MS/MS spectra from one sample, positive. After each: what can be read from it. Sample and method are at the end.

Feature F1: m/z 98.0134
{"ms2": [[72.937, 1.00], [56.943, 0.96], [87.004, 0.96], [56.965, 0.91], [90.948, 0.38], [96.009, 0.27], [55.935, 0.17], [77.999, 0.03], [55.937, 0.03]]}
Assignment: Reads as inorganic or metal-containing ion. Estimated probability 0.80. It comes off at 18.2 min.

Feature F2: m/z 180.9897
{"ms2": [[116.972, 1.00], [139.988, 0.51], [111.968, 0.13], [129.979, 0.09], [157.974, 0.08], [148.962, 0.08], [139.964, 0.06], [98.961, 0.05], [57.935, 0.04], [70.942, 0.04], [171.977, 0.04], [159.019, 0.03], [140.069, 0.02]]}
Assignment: Reads as inorganic or metal-containing ion. Estimated probability 0.80. It comes off at 18.2 min.

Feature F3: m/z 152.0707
{"ms2": [[152.070, 1.00, "precursor"], [110.060, 0.63, "C6H8NO+ (C2H2O lost)"], [146.972, 0.12], [129.020, 0.06], [97.010, 0.05], [107.960, 0.04], [69.934, 0.04], [146.984, 0.04], [92.900, 0.03], [148.977, 0.03], [124.076, 0.03, "C7H10NO+ (CO lost)"], [71.929, 0.03], [134.060, 0.03, "C8H8NO+ (H2O lost)"], [147.030, 0.03], [111.968, 0.03], [100.014, 0.02], [133.928, 0.02], [107.049, 0.02], [74.889, 0.02], [70.942, 0.02], [141.109, 0.02], [68.943, 0.02]]}
Assignment: [M+H]+ of C8H9NO2; best candidate, uncertain: Acetaminophen, CC(=O)Nc1ccc(O)cc1. This scan alone may not settle the call. Estimated probability 0.69. It comes off at 18.2 min.
Ranked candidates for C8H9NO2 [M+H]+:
- Acetaminophen, CC(=O)Nc1ccc(O)cc1 69%
- other 31%

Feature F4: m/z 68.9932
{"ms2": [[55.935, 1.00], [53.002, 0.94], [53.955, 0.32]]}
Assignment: Reads as inorganic or metal-containing ion. This scan alone may not settle the call. Estimated probability 0.78. It comes off at 18.2 min.

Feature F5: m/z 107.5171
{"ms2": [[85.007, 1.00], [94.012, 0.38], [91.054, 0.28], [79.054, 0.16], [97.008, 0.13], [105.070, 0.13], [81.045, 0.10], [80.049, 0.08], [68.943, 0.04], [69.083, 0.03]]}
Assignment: Not annotated. It comes off at 18.3 min.

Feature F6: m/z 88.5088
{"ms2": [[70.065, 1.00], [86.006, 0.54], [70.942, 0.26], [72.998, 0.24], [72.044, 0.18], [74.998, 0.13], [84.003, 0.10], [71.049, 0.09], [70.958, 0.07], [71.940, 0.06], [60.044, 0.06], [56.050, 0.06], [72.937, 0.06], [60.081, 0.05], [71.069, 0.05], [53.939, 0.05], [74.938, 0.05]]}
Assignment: Unknown. It comes off at 18.3 min.

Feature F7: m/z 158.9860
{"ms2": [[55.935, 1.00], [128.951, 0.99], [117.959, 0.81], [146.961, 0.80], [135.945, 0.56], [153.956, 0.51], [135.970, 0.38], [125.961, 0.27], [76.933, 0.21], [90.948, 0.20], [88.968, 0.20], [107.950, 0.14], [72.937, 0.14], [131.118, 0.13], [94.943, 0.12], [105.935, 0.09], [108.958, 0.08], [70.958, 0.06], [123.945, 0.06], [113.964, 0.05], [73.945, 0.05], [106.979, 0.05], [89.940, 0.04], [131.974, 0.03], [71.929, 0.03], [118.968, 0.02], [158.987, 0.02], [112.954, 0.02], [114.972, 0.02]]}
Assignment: Reads as inorganic or metal-containing ion. Estimated probability 0.80. It comes off at 18.3 min.

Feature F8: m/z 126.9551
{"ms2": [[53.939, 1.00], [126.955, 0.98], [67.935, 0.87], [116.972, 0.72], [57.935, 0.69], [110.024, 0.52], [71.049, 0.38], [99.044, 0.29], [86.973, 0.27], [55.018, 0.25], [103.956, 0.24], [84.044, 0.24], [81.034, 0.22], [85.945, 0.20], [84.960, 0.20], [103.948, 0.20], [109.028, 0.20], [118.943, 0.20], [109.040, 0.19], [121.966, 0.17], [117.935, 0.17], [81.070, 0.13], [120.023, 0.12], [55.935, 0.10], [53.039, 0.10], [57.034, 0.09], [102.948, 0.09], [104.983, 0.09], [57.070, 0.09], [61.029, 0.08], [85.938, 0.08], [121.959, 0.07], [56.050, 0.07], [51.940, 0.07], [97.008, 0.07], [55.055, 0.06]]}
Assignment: Reads as inorganic or metal-containing ion. Estimated probability 0.80. It comes off at 18.3 min.

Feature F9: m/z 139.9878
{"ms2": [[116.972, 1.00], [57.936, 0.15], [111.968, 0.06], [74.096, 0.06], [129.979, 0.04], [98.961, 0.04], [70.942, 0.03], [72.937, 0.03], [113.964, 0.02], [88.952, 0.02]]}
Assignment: Reads as inorganic or metal-containing ion. Estimated probability 0.80. It comes off at 18.3 min.

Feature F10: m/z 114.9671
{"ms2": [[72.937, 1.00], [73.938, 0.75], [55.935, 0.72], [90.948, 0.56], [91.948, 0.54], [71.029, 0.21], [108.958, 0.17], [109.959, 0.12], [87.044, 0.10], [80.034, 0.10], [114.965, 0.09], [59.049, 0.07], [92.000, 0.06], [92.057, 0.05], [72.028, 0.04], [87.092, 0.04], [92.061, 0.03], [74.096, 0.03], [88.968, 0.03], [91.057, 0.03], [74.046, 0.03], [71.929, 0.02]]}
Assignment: Reads as inorganic or metal-containing ion. Estimated probability 0.80. It comes off at 18.3 min.

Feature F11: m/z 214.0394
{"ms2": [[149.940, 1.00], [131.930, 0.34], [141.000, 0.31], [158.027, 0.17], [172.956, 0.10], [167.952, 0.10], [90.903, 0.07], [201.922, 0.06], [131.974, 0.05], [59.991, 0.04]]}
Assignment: Reads as inorganic or metal-containing ion. Estimated probability 0.80. It comes off at 18.3 min.

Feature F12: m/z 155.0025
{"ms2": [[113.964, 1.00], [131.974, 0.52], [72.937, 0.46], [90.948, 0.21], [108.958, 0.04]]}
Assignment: Reads as inorganic or metal-containing ion. Estimated probability 0.80. It comes off at 18.3 min.

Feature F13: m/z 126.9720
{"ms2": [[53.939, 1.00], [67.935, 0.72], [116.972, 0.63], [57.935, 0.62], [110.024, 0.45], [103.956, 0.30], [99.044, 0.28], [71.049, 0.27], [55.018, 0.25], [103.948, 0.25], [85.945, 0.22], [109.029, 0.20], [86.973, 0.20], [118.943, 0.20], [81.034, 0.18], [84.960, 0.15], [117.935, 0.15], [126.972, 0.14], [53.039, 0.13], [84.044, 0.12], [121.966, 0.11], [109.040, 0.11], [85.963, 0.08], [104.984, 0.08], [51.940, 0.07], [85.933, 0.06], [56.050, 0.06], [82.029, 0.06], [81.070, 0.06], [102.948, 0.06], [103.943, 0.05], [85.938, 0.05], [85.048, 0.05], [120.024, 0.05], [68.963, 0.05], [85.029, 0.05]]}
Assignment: Reads as inorganic or metal-containing ion. Estimated probability 0.80. It comes off at 18.3 min.

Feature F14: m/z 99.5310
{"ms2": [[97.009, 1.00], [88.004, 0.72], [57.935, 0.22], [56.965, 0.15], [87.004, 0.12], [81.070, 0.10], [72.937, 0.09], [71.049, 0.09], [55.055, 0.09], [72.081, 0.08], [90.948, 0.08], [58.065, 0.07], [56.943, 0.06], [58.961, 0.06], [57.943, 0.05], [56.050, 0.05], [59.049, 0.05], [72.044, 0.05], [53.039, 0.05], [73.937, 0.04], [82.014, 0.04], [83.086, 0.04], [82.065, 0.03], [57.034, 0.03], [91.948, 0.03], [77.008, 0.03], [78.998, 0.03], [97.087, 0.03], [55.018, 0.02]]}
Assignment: Not annotated. It comes off at 18.3 min.

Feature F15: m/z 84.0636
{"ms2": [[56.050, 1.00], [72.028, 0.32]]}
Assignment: C4H7N2+; most likely C4H6N2 as [M+H]+. No structure assigned. What was isolated is the M+1 isotope of that ion. Estimated probability 0.75. It comes off at 18.3 min.

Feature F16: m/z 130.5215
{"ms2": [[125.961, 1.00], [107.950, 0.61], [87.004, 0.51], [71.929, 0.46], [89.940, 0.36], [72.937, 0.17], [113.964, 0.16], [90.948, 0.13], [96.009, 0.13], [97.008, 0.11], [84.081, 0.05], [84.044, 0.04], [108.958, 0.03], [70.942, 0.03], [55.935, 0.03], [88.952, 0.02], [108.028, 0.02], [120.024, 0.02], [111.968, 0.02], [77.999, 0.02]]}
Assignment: Reads as inorganic or metal-containing ion. Estimated probability 0.80. It comes off at 18.3 min.

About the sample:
Sample origin: Homo sapiens
Method: LC-MS/MS positive, data-dependent MS2 setting IE1
Treatment: vegan diet
Extract: wet
Material: stool
Title: Metabolomic Profiling of Biological Reference Materials using a Multi-Platform High Resolution Mass Spectrometric Approach
MassIVE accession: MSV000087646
